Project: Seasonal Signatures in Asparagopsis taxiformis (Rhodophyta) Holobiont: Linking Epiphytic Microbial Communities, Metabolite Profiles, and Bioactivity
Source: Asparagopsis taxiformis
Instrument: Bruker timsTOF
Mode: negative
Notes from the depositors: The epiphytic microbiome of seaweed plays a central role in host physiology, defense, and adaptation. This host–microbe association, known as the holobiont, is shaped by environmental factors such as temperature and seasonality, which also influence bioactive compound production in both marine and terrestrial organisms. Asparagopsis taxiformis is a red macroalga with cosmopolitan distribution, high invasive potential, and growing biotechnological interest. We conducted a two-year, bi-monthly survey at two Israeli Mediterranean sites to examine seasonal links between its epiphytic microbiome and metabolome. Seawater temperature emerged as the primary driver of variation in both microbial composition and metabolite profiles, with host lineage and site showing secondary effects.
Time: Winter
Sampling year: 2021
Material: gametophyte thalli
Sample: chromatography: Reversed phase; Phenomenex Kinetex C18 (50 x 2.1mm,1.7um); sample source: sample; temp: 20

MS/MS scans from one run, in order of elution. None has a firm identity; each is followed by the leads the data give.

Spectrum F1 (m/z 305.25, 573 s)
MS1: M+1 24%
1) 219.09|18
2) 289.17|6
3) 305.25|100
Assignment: Tentative composition C20H33O2-. This scan alone may not settle the call.

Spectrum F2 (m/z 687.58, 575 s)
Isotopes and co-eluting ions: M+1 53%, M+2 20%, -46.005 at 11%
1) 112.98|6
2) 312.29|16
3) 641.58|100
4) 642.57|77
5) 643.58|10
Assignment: Tentative composition C40H79O8-. This scan alone may not settle the call.

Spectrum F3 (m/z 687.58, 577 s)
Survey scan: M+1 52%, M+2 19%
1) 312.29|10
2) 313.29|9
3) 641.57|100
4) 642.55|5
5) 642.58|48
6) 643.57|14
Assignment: Tentative composition C40H79O8-. This scan alone may not settle the call.

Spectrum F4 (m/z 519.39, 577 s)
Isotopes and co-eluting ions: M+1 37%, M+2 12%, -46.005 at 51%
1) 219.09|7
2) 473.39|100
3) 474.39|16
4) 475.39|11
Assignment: Ion formula C28H55O8-; adduct and structure open. This scan alone may not settle the call.

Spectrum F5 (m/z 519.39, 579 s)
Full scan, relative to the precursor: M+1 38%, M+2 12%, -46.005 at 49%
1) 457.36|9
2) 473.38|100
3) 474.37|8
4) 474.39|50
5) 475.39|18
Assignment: Ion formula C28H55O8-; adduct and structure open. This scan alone may not settle the call.

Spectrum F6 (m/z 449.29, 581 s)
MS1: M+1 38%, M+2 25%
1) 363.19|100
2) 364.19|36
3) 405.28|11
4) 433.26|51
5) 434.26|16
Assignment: Tentative composition C26H41O6-. Another ion of the same compound would help confirm this.

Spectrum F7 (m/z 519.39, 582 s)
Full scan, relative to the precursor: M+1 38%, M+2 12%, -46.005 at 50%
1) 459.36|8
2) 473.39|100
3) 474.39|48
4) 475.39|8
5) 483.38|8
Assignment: Ion formula C28H55O8-; adduct and structure open. This scan alone may not settle the call.

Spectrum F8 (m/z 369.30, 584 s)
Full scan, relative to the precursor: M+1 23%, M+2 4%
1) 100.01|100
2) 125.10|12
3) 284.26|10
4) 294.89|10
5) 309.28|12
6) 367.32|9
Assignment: Ion formula C22H41O4-; adduct and structure open. This scan alone may not settle the call.
